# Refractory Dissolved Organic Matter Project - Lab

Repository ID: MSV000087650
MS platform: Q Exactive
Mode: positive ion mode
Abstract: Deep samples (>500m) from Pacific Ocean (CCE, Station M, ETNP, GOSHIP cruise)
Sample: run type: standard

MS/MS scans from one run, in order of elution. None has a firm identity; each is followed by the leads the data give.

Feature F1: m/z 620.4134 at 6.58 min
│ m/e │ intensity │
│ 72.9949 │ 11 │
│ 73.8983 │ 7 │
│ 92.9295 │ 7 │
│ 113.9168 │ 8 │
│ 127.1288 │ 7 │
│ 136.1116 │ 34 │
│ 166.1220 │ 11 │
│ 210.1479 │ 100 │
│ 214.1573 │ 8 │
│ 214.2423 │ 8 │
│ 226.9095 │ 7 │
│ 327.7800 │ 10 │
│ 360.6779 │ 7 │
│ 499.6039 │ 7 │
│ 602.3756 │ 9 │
Ranked ion formulas (unconfirmed): C35H58NO8+, score 0.49. Small ions: 166.1220 C10H16NO+, 136.1116 C9H14N+.

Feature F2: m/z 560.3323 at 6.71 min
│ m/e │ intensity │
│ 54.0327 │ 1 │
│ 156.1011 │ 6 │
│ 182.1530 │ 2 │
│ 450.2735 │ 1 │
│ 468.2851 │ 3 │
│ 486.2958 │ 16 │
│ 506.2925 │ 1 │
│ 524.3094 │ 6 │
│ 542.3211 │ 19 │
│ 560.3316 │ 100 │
Ranked ion formulas (unconfirmed): C28H51NO8P+, score 0.68; C33H47NNaO5+, score 0.20; C30H46N3O7+, score 0.08. The first would be C28H50NO8P as [M+H]+. If C28H51NO8P+: main product ions: 542.3211 C28H49NO7P+, 524.3094 C28H47NO6P+, 486.2958 C25H45NO6P+, 468.2851 C25H43NO5P+, 450.2735 C25H41NO4P+, 182.1530 C11H20NO+, 156.1011 C8H14NO2+. Losses from the precursor: H2O to 542.3211, 2 H2O to 524.3094.

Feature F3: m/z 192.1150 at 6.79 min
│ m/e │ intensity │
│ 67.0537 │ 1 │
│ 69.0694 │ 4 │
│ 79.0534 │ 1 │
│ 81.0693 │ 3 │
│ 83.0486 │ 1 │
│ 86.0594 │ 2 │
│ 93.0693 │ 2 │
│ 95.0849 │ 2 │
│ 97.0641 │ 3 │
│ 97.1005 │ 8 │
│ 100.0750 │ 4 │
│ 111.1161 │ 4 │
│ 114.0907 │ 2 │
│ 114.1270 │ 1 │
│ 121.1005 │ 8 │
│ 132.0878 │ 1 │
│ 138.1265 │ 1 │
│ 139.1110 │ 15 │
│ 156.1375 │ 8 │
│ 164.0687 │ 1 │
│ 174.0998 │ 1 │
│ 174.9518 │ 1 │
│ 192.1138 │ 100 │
Ion C9H19ClNO+, likely [M+H]+ of C9H18ClNO; structure open.
Possible structures for C9H18ClNO [M+H]+ (probability): 9-chlorononanamide, NC(=O)CCCCCCCCCl 44% | something else 56%
Peak assignments: 67.0537 = C5H7+ | 69.0694 = C5H9+ | 79.0534 = C6H7+ | 81.0693 = C6H9+ | 83.0486 = C5H7O+ | 86.0594 = C4H8NO+ | 93.0693 = C7H9+ (loss of C2H10ClNO) | 95.0849 = C7H11+ (loss of C2H8ClNO) | 97.0641 = C6H9O+ (loss of C3H10ClN) | 97.1005 = C7H13+ (loss of C2H6ClNO) | 100.0750 = C5H10NO+ (loss of C4H9Cl) | 111.1161 = C8H15+ (loss of CH4ClNO) | 114.0907 = C6H12NO+ (loss of C3H7Cl) | 114.1270 = C7H16N+ (loss of C2H3ClO) | 156.1375 = C9H18NO+ (loss of HCl) | 192.1138 = precursor

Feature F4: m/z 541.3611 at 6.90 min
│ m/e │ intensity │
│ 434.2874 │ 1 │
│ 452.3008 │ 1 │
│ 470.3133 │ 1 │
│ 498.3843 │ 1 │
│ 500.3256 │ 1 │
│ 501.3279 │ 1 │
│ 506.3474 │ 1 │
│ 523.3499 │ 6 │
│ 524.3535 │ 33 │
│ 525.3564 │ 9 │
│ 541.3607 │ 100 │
Composition C32H49N2O5+; not identified further. A better scan would help confirm this.

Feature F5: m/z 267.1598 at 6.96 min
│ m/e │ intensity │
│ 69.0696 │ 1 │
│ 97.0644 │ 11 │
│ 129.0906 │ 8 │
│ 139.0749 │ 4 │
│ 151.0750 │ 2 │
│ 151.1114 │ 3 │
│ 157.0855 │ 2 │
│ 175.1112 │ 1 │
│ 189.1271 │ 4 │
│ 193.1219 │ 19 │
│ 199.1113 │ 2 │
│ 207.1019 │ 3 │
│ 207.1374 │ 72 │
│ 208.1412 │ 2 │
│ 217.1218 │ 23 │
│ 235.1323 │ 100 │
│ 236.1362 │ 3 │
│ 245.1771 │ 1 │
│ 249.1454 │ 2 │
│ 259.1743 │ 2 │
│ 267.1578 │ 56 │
Losses from the precursor: CH4O to 235.1323, C2H4O2 to 207.1374. Small ions: 129.0906 C7H13O2+, 97.0644 C6H9O+.

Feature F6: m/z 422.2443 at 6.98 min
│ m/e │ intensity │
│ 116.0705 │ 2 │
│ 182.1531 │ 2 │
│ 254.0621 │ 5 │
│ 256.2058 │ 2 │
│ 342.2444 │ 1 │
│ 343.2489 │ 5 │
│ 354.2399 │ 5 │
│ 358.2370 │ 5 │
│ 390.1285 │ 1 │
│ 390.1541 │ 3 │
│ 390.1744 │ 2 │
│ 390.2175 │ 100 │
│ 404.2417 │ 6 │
Ranked ion formulas (unconfirmed): C23H37NO4P+, score 0.25. Losses from the precursor: CH4O to 390.2175.

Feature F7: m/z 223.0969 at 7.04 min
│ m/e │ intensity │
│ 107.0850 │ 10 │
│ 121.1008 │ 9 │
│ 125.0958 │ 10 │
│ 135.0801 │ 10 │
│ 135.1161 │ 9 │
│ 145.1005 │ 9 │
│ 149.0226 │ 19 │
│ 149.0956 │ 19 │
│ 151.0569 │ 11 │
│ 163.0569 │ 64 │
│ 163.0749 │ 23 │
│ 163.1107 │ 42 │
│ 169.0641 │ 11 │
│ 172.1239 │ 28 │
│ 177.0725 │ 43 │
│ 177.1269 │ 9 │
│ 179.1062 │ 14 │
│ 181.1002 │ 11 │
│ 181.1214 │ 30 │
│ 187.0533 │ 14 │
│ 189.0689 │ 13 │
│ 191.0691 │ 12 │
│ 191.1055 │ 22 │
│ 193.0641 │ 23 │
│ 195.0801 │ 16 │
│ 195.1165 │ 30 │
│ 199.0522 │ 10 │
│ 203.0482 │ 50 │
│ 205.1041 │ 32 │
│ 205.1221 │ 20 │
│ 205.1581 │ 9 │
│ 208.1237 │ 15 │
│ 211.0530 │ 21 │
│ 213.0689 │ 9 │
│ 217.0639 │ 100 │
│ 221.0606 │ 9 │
Losses from the precursor: CO2 to 179.1062, 3 H2O to 169.0641, C2H4O2 to 163.0749, C2H2O3 to 149.0956. Small ions: 163.1107 C11H15O+, 149.0956 C10H13O+, 145.1005 C11H13+, 135.1161 C10H15+, 135.0801 C9H11O+, 125.0958 C8H13O+, 121.1008 C9H13+, 107.0850 C8H11+.

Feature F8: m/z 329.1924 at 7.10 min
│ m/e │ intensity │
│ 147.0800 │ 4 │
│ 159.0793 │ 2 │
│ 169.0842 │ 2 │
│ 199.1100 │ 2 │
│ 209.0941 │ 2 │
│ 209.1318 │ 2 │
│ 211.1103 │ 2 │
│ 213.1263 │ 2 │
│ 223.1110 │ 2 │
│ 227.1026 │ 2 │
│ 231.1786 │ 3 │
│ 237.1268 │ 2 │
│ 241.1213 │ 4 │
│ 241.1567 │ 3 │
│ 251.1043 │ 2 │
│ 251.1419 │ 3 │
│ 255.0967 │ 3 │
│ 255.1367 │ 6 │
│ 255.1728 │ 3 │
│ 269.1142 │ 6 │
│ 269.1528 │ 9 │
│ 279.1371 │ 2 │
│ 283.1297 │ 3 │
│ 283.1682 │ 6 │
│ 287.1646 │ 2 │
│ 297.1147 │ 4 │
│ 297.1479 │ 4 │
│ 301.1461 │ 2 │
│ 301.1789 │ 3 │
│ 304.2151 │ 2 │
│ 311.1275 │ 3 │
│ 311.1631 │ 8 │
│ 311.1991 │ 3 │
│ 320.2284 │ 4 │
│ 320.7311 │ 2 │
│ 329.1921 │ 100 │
Composition C15H30NaO6+; not identified further. Another ion of the same compound would help confirm this.

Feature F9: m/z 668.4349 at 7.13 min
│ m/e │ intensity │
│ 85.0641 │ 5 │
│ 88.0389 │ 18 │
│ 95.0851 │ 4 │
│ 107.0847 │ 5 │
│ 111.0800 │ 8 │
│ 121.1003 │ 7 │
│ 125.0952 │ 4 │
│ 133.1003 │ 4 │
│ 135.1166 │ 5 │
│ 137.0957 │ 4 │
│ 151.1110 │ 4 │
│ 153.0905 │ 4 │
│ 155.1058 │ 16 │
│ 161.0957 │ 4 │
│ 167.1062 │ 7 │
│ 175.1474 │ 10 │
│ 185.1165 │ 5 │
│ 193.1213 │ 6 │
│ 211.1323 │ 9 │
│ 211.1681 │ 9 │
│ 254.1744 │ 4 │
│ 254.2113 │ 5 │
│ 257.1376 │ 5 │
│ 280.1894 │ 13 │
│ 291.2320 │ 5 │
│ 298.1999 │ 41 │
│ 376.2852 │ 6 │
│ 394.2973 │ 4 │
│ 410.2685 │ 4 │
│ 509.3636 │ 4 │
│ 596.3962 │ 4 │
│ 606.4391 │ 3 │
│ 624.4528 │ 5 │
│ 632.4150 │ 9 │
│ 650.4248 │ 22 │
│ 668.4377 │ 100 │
Losses from the precursor: H2O to 650.4248. Small ions: 167.1062 C10H15O2+, 155.1058 C9H15O2+, 153.0905 C9H13O2+, 151.1110 C10H15O+, 137.0957 C9H13O+, 135.1166 C10H15+, 133.1003 C10H13+, 125.0952 C8H13O+, 121.1003 C9H13+, 111.0800 C7H11O+, 107.0847 C8H11+, 95.0851 C7H11+, 88.0389 C3H6NO2+, 85.0641 C5H9O+.

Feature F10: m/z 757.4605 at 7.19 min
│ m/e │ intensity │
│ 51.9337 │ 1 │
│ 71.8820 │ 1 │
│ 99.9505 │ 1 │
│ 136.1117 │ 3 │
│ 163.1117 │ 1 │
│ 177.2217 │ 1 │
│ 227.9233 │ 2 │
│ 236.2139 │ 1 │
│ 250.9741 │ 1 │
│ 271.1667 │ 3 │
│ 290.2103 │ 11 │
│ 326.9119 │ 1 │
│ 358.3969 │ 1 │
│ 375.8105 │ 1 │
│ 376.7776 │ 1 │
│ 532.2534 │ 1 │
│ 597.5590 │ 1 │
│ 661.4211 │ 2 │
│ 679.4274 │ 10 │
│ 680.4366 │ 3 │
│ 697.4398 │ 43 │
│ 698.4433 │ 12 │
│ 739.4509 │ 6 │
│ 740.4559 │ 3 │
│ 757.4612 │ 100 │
Losses from the precursor: C2H4O2 to 697.4398. Small ions: 136.1117 C9H14N+.

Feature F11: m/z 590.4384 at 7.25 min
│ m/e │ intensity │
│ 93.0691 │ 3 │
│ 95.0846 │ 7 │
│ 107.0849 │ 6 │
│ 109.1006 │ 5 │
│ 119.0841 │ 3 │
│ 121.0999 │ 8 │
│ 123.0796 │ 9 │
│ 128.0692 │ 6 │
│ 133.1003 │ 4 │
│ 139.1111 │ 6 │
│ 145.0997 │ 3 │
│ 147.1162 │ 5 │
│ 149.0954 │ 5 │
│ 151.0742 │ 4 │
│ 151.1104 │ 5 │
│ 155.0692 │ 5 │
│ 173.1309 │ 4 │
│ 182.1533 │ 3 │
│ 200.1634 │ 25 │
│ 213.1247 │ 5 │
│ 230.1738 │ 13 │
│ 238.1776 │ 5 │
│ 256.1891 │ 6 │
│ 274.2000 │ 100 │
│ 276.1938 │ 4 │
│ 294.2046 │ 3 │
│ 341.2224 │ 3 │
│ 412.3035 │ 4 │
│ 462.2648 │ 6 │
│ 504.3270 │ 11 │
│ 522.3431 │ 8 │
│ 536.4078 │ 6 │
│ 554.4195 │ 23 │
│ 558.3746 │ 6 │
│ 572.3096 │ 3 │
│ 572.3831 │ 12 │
Ion C35H60NO6+, likely [M+H]+ of C35H59NO6; structure open.
Peak assignments: 95.0846 = C7H11+ | 107.0849 = C8H11+ | 109.1006 = C8H13+ | 121.0999 = C9H13+ | 123.0796 = C8H11O+ | 128.0692 = C6H10NO2+ | 133.1003 = C10H13+ | 139.1111 = C9H15O+ | 147.1162 = C11H15+ | 149.0954 = C10H13O+ | 151.1104 = C10H15O+ | 155.0692 = C8H11O3+ | 173.1309 = C13H17+ | 200.1634 = C11H22NO2+ | 230.1738 = C12H24NO3+ | 256.1891 = C14H26NO3+ | 274.2000 = C14H28NO4+ | 276.1938 = C17H26NO2+ | 412.3035 = C23H42NO5+ | 536.4078 = C35H54NO3+ (loss of 3 H2O) | 554.4195 = C35H56NO4+ (loss of 2 H2O)

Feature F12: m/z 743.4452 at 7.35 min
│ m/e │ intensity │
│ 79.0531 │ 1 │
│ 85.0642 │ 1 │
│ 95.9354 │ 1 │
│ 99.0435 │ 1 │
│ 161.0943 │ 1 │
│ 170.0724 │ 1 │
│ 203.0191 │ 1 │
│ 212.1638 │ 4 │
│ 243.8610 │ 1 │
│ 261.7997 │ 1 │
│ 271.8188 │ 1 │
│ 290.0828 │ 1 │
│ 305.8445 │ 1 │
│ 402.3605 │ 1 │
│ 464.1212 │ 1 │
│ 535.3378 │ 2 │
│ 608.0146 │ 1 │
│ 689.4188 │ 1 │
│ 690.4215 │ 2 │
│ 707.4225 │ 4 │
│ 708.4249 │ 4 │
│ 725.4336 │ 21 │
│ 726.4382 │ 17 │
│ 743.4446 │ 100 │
Ion formula probably C41H63N2O10+.
Peak assignments: 161.0943 = C11H13O+ | 212.1638 = C12H22NO2+ | 535.3378 = C34H47O5+ | 707.4225 = C41H59N2O8+ (loss of 2 H2O) | 725.4336 = C41H61N2O9+ (loss of H2O) | 726.4382 = C41H62N2O9+• | 743.4446 = precursor

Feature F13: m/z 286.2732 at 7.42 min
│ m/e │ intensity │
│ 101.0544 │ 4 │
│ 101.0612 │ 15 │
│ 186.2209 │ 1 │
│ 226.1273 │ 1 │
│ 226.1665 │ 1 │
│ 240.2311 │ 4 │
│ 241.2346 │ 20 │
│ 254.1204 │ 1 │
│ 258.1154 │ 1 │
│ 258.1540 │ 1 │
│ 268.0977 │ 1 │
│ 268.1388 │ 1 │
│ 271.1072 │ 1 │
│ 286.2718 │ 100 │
Ion C17H36NO2+, likely [M+H]+ of C17H35NO2; structure open.

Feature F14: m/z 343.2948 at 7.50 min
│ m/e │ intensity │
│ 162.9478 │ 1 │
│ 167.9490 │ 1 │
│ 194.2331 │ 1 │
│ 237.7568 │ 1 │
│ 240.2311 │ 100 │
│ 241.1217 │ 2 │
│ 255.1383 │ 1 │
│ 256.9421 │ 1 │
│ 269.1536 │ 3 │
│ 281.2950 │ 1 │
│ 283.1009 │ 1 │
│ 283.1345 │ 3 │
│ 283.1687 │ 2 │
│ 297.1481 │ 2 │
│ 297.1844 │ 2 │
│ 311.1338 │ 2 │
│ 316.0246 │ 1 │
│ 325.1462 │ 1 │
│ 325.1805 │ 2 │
Composition C19H39N2O3+; not identified further. Likely class: Carboxylic acids and derivatives. A better scan would help confirm this.
Peak assignments: 240.2311 = C15H30NO+

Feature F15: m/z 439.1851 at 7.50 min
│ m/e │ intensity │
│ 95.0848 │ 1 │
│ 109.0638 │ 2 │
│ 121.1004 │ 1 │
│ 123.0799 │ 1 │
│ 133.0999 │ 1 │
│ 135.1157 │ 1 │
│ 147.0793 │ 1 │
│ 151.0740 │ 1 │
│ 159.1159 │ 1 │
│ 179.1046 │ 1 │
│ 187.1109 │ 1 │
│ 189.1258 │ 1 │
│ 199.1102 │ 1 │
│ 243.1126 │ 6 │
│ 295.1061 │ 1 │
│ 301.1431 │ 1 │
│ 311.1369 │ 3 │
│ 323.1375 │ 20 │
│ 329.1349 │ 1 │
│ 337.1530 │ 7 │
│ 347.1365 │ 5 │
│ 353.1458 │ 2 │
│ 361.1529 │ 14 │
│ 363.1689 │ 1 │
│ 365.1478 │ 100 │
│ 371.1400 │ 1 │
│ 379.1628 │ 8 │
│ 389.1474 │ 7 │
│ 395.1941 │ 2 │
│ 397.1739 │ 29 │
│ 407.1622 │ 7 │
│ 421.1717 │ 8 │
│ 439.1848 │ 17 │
Ion C24H27N2O6+, likely [M+H]+ of C24H26N2O6; structure open.
Peak assignments: 323.1375 = C19H19N2O3+ | 337.1530 = C20H21N2O3+ | 347.1365 = C21H19N2O3+ (loss of C3H8O3) | 361.1529 = C22H21N2O3+ (loss of C2H6O3) | 365.1478 = C21H21N2O4+ (loss of C3H6O2) | 379.1628 = C22H23N2O4+ (loss of C2H4O2) | 389.1474 = C23H21N2O4+ (loss of CH6O2) | 397.1739 = C22H25N2O5+ (loss of C2H2O) | 421.1717 = C24H25N2O5+ (loss of H2O) | 439.1848 = precursor
